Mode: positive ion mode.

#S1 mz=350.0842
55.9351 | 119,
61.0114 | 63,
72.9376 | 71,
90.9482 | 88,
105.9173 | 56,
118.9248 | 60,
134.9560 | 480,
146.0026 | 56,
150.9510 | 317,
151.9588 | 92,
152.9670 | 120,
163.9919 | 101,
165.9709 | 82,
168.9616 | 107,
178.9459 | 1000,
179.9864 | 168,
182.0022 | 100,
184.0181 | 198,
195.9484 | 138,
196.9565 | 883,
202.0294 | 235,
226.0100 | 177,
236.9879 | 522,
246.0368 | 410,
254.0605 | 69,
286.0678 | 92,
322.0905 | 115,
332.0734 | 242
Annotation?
Probably not a sample metabolite as such: iron adduct ion, FeC13H26O5S+. (p = 0.89). Retention 1.5 min.

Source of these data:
MS platform: LTQ Orbitrap
Preparation in this study: Pure compounds analysed by LC-MS/MS on an LTQ Orbitrap in positive ion mode.
Material: pure plant-isolated natural compound
Run type: standard
Method: LTQ Orbitrap, positive mode
Title: MSMS-Chooser-[PF078-Stds-01]
Accession: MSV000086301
